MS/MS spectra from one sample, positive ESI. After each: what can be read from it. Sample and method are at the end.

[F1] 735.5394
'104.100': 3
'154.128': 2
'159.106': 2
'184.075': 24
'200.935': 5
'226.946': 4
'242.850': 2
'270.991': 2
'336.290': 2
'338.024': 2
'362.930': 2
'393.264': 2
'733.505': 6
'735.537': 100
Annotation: Tentatively the lipid SM 37:6;O2 (C42H75N2O6P, [M+H]+). A better scan would help confirm this. It comes off at 8.5 min.
Peak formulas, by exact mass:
- 735.537 C42H76N2O6P+ (precursor)
- 336.290 C21H38NO2+
- 184.075 C12H10NO+

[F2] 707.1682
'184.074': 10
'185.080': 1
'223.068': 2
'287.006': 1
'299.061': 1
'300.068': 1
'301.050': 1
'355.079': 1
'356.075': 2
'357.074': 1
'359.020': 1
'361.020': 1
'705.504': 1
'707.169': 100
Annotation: Likely siloxane background ion. A better scan would help confirm this. It comes off at 8.5 min.

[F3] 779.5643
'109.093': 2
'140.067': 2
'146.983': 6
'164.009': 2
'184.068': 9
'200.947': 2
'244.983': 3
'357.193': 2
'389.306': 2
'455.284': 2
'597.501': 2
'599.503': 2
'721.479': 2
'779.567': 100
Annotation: Best ion formula, uncertain: C45H80O8P+. This ion alone may not settle the call. It comes off at 8.6 min.

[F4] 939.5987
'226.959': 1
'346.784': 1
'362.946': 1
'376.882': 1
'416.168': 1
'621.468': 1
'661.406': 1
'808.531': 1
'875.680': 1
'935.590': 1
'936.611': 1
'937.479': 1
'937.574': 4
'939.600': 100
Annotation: Best ion formula, uncertain: C49H89NaO13P+. A better scan would help confirm this. It comes off at 8.6 min.

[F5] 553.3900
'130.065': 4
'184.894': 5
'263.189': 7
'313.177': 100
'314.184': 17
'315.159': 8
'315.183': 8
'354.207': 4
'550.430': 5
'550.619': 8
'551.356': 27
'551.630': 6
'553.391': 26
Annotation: Best ion formula, uncertain: C30H58NaO5S+. It comes off at 8.8 min.
Peak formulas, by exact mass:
- 553.391 C30H58NaO5S+ (precursor)
- 313.177 C15H30NaO3S+
Chance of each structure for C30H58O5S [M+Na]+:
- Didodecyl 3,3'-sulphinylbispropionate, CCCCCCCCCCCCOC(=O)CC[S+]([O-])CCC(=O)OCCCCCCCCCCCC: 37%
- not listed: 63%

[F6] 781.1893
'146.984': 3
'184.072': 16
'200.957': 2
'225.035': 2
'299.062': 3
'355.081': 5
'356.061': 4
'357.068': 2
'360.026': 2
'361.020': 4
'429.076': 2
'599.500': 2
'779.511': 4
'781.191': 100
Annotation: Likely siloxane background ion. A better scan would help confirm this. It comes off at 8.9 min.

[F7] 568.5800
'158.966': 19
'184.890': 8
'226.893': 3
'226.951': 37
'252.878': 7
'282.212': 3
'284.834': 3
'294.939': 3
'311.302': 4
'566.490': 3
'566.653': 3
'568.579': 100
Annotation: Likely inorganic or metal-containing ion. A better scan would help confirm this. It comes off at 9.1 min.

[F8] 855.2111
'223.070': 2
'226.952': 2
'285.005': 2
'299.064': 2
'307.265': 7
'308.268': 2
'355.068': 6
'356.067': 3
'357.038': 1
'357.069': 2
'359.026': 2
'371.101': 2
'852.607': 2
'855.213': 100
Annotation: Best ion formula, uncertain: C42H40NaO18+. A better scan would help confirm this. It comes off at 9.3 min.
Peak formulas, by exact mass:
- 855.213 C42H40NaO18+ (precursor)
- 299.064 C18H12NaO3+
- 223.070 C13H12NaO2+

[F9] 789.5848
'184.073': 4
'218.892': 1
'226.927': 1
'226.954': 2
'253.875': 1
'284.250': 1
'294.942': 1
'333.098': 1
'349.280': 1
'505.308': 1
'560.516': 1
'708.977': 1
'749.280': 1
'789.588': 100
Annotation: Likely formula C46H81N2O6P ([M+H]+, ion C46H82N2O6P+). A better scan would help confirm this. It comes off at 9.6 min.
Peak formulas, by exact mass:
- 789.588 C46H82N2O6P+ (precursor)
- 505.308 C29H46O5P+
- 184.073 C5H15NO4P+

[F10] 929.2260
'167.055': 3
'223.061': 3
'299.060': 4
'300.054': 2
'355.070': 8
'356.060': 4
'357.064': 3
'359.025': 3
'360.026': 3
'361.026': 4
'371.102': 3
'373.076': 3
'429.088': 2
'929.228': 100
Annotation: Likely siloxane background ion. A better scan would help confirm this. It comes off at 9.7 min.

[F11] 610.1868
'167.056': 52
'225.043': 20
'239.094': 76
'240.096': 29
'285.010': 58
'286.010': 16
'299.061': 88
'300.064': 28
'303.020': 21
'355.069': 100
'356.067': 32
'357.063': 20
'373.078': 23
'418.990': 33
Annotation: Likely siloxane background ion. A better scan would help confirm this. It comes off at 9.7 min.

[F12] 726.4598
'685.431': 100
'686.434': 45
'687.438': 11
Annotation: Formula candidates: C35H68NO14+ (95% of fragment height). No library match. It comes off at 9.8 min.

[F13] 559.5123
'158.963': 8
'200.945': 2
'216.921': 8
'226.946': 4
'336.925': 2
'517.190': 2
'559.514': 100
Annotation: Likely inorganic or metal-containing ion. It comes off at 9.8 min.

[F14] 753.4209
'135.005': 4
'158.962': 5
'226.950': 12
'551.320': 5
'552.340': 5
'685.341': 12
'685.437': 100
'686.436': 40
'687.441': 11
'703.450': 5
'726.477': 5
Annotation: Formula: undetermined. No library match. It comes off at 9.8 min.

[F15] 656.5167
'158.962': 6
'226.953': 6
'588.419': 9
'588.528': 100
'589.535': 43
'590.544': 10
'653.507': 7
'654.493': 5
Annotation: Likely inorganic or metal-containing ion. It comes off at 9.9 min.

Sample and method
Source given for the study: animalia
Instrument: maXis
Preparation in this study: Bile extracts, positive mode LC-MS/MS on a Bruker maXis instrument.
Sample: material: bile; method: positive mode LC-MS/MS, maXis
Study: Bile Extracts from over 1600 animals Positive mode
Tags: Bile Acids, Animals, Bile Salts
